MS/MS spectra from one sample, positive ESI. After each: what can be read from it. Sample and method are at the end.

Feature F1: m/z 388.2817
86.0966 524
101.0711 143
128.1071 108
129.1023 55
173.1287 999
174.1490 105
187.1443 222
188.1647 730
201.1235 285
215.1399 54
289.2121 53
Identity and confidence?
Ranked ion formulas (unconfirmed): C19H38N3O5+, score 0.78. If right, neutral C19H37N3O5, [M+H]+. Under C19H38N3O5+: main product ions: 289.2121 C14H29N2O4+, 215.1399 C10H19N2O3+, 201.1235 C9H17N2O3+, 188.1647 C10H22NO2+, 187.1443 C9H19N2O2+, 174.1490 C9H20NO2+, 173.1287 C8H17N2O2+, 129.1023 C6H13N2O+, 128.1071 C7H14NO+, 101.0711 C4H9N2O+, 86.0966 C5H12N+. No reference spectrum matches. Observed at 3.5 min.

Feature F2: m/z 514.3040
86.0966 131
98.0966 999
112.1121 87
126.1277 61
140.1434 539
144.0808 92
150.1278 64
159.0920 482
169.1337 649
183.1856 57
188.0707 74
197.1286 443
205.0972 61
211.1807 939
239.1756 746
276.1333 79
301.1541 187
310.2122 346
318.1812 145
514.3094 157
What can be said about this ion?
By mass alone: 159.0920 C10H11N2+, 150.1278 C10H16N+, 144.0808 C10H10N+, 140.1434 C9H18N+, 126.1277 C8H16N+, 112.1121 C7H14N+, 98.0966 C6H12N+, 86.0966 C5H12N+. Commonly read as 159.0920 (tryptophan immonium), though other structures fit. Formula: undetermined. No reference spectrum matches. Observed at 3.2 min.

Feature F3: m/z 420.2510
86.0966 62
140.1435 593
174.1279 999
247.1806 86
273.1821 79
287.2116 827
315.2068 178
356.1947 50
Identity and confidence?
By mass alone: 174.1279 C12H16N+, 140.1435 C9H18N+, 86.0966 C5H12N+. Formula: undetermined. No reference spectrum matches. Observed at 3.6 min.

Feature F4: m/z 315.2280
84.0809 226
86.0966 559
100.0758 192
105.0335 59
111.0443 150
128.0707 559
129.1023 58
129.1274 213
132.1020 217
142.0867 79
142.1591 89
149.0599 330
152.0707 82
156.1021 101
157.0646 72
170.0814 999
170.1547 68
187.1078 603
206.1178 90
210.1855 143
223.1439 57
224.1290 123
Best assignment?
Best ion formula, uncertain: C16H31N2O4+. Estimated probability 0.60. Observed at 3.5 min.
Peak formulas, by exact mass: 84.0809: C5H10N+ | 86.0966: C5H12N+ | 100.0758: C5H10NO+ | 105.0335: C7H5O+ | 111.0443: C6H7O2+ | 128.0707: C6H10NO2+ | 129.1023: C6H13N2O+ | 129.1274: C8H17O+ | 132.1020: C6H14NO2+ | 142.0867: C7H12NO2+ | 142.1591: C9H20N+ | 149.0599: C9H9O2+ | 152.0707: C8H10NO2+ | 156.1021: C8H14NO2+ | 157.0646: C11H9O+ | 170.0814: C8H12NO3+ | 170.1547: C10H20NO+ | 187.1078: C8H15N2O3+ | 210.1855: C13H24NO+

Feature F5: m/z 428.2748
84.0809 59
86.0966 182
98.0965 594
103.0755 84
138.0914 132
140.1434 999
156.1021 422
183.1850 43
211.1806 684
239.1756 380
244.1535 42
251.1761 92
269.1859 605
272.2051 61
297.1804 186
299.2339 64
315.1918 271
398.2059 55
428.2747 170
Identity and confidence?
By mass alone: 156.1021 C8H14NO2+, 140.1434 C9H18N+, 103.0755 C5H11O2+, 98.0965 C6H12N+, 86.0966 C5H12N+, 84.0809 C5H10N+. Commonly read as 86.0966 (leucine or isoleucine immonium), though other structures fit. Ranked ion formulas (unconfirmed): C21H38N3O6+, score 0.14. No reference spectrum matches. Observed at 3.3 min.

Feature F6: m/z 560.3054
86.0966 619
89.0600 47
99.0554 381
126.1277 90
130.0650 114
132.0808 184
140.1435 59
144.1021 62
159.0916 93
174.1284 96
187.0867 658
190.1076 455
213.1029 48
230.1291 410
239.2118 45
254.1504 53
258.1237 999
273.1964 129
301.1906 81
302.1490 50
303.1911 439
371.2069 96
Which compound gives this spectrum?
By mass alone: 174.1284 C12H16N+, 159.0916 C10H11N2+, 144.1021 C7H14NO2+, 140.1435 C9H18N+, 132.0808 C9H10N+, 130.0650 C9H8N+, 126.1277 C8H16N+, 99.0554 C4H7N2O+, 86.0966 C5H12N+. Commonly read as 86.0966 (leucine or isoleucine immonium), though other structures fit. Formula: undetermined. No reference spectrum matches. Observed at 3.5 min.

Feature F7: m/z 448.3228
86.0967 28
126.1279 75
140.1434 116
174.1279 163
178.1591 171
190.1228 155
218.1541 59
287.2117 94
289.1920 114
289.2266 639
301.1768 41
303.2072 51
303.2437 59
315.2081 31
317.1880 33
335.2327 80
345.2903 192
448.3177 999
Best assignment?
By mass alone: 174.1279 C12H16N+, 140.1434 C9H18N+, 126.1279 C8H16N+. Formula: undetermined. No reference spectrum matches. Observed at 3.7 min.

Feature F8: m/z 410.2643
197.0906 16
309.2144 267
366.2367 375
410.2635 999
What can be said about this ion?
Best ion formula, uncertain: C21H36N3O5+. Another ion of the same compound would help confirm this. Observed at 3.5 min.

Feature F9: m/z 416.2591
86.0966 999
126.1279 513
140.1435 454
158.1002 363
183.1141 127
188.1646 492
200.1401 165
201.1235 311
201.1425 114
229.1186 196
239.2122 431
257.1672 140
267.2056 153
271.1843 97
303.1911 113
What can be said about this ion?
By mass alone: 140.1435 C9H18N+, 126.1279 C8H16N+, 86.0966 C5H12N+. Commonly read as 86.0966 (leucine or isoleucine immonium), though other structures fit. Formula: undetermined. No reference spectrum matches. Observed at 3.6 min.

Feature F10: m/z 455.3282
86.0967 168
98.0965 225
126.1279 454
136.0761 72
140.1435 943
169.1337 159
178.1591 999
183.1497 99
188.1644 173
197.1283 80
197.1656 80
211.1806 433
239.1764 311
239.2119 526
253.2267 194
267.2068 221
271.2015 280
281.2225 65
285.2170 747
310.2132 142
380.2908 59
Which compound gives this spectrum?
By mass alone: 169.1337 C9H17N2O+, 140.1435 C9H18N+, 136.0761 C8H10NO+, 126.1279 C8H16N+, 98.0965 C6H12N+, 86.0967 C5H12N+. Commonly read as 86.0967 (leucine or isoleucine immonium), though other structures fit. Ranked ion formulas (unconfirmed): C28H43N2O3+, score 0.30. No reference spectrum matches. Observed at 3.6 min.

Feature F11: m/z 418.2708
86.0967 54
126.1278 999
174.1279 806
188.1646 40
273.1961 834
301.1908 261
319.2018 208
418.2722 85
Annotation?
Ranked ion formulas (unconfirmed): C23H36N3O4+, score 0.61. If right, neutral C23H35N3O4, [M+H]+. Under C23H36N3O4+: fragments: 319.2018 C18H27N2O3+, 301.1908 C18H25N2O2+, 273.1961 C17H25N2O+, 188.1646 C10H22NO2+, 174.1279 C12H16N+, 126.1278 C8H16N+, 86.0967 C5H12N+. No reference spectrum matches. Observed at 3.8 min.

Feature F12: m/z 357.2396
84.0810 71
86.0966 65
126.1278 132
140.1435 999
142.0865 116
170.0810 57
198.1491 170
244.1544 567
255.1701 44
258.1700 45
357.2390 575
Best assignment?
Best ion formula, uncertain: C21H34NaO3+. Another ion of the same compound would help confirm this. Some main peaks are unassigned, so the spectrum may be mixed. Observed at 3.6 min.

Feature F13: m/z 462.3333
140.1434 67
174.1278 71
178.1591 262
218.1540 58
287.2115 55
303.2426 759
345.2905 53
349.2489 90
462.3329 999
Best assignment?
Ranked ion formulas (unconfirmed): C26H44N3O4+, score 0.76. If right, neutral C26H43N3O4, [M+H]+. Under C26H44N3O4+: fragment formulas: 349.2489 C20H33N2O3+, 345.2905 C22H37N2O+, 303.2426 C19H31N2O+, 287.2115 C18H27N2O+, 218.1540 C14H20NO+, 178.1591 C12H20N+, 174.1278 C12H16N+, 140.1434 C9H18N+. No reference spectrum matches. Observed at 3.7 min.

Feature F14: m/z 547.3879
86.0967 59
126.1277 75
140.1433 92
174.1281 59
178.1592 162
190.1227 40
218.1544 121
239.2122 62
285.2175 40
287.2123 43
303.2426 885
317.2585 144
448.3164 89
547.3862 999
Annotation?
By mass alone: 174.1281 C12H16N+, 140.1433 C9H18N+, 126.1277 C8H16N+, 86.0967 C5H12N+. Formula: undetermined. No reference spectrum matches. Observed at 3.7 min.

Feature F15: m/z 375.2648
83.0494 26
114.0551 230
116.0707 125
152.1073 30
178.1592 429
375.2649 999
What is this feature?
Ion C22H35N2O3+, likely [M+H]+ of C22H34N2O3; structure open. Estimated probability 0.76. Observed at 3.3 min.
Peak formulas, by exact mass: 83.0494: C5H7O+ | 114.0551: C5H8NO2+ | 116.0707: C5H10NO2+ | 152.1073: C9H14NO+ | 178.1592: C12H20N+ | 375.2649: C22H35N2O3+ precursor
Possible structures for C22H34N2O3 [M+H]+ (probability): 0.14 CC(C)(C)OC(=O)N1CCCC1C(=O)N1CCC(CC2=CCCC=C2)CC1 | 0.05 CCC1(CC)OC12C(c1ccccc1)N(C(C)(C)C)OC21NC(C)(C)CO1 | 0.81 something else

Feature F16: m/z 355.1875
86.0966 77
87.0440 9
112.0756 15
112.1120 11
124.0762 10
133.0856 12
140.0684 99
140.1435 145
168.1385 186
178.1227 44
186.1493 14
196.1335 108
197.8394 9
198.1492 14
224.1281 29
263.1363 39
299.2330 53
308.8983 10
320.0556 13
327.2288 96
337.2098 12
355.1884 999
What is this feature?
By mass alone: 168.1385 C10H18NO+, 140.1435 C9H18N+, 124.0762 C7H10NO+, 112.1120 C7H14N+, 86.0966 C5H12N+. Commonly read as 86.0966 (leucine or isoleucine immonium), though other structures fit. Formula: undetermined. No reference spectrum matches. Observed at 3.5 min.

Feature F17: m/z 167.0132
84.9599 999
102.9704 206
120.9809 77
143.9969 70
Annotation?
Likely inorganic or metal-containing ion. Estimated probability 0.80. Observed at 3.2 min.

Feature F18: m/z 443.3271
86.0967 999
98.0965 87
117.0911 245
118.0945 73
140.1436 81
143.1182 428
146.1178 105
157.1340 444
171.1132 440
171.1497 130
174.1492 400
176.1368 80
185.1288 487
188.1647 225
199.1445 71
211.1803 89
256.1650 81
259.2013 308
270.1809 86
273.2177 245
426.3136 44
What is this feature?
Best ion formula, uncertain: C27H43N2O3+. Estimated probability 0.81. Observed at 3.5 min.
Peak formulas, by exact mass: 86.0967: C5H12N+ | 98.0965: C6H12N+ | 117.0911: C6H13O2+ | 140.1436: C9H18N+ | 143.1182: C7H15N2O+ | 146.1178: C7H16NO2+ | 157.1340: C8H17N2O+ | 171.1132: C8H15N2O2+ | 171.1497: C9H19N2O+ | 174.1492: C9H20NO2+ | 185.1288: C9H17N2O2+ | 188.1647: C10H22NO2+ | 199.1445: C10H19N2O2+ | 211.1803: C12H23N2O+ | 259.2013: C13H27N2O3+ | 273.2177: C14H29N2O3+

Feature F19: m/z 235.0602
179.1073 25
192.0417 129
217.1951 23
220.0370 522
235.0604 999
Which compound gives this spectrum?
Best ion formula, uncertain: C12H11O5+. Estimated probability 0.84. Observed at 3.7 min.
Peak formulas, by exact mass: 192.0417: C10H8O4+• | 220.0370: C11H8O5+• | 235.0604: C12H11O5+ precursor
Possible structures for C12H10O5 [M+H]+ (probability): 0.08 8-methoxy-6-methyl-4-oxochromene-2-carboxylic acid, COc1cc(C)cc2c(=O)cc(C(=O)O)oc12 | 0.07 8-hydroxy-5,6-dimethoxynaphthalene-1,4-dione, COc1cc(O)c2c(c1OC)C(=O)C=CC2=O | 0.04 7-hydroxy-5-methoxy-2-methyl-4-oxochromene-3-carbaldehyde, COc1cc(O)cc2oc(C)c(C=O)c(=O)c12 | 0.03 5-hydroxy-6,7-dimethoxynaphthalene-1,4-dione, COc1cc2c(c(O)c1OC)C(=O)C=CC2=O | 0.78 something else

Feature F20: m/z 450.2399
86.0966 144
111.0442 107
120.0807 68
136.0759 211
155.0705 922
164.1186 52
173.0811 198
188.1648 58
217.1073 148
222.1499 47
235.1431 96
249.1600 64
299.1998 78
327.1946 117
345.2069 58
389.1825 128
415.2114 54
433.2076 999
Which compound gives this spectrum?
By mass alone: 155.0705 C8H11O3+, 136.0759 C8H10NO+, 120.0807 C8H10N+, 111.0442 C6H7O2+, 86.0966 C5H12N+. Commonly read as 136.0759 (tyrosine immonium), though other structures fit. Formula: undetermined. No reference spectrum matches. Observed at 3.8 min.

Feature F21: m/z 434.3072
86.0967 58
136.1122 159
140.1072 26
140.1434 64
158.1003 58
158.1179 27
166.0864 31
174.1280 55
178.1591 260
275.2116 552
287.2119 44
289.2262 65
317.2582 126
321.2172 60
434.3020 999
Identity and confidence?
By mass alone: 174.1280 C12H16N+, 140.1434 C9H18N+, 136.1122 C9H14N+, 86.0967 C5H12N+. Formula: undetermined. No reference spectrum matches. Observed at 3.4 min.

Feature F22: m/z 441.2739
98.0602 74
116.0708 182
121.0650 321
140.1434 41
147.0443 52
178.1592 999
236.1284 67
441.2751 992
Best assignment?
Best ion formula, uncertain: C26H37N2O4+. Estimated probability 0.53. Observed at 3.6 min.
Peak formulas, by exact mass: 98.0602: C5H8NO+ | 116.0708: C5H10NO2+ | 121.0650: C8H9O+ | 140.1434: C9H18N+ | 147.0443: C9H7O2+ | 178.1592: C12H20N+ | 236.1284: C13H18NO3+ | 441.2751: C26H37N2O4+ precursor
Possible structures for C26H36N2O4 [M+H]+ (probability): 0.35 CC(C)c1cccc(C(C)C)c1NC(=O)C(Cc1ccc(O)cc1)N(C(=O)O)C(C)(C)C | 0.65 something else

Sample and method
Sample origin: Amycolatopsis
MS platform: Q-Exactive
Preparation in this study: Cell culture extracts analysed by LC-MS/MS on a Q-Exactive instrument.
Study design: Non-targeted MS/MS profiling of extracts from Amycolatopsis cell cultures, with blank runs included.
Material: cell culture extract
Method: Q-Exactive LC-MS/MS
Data set: Amycolatopsis Extracts
Accession: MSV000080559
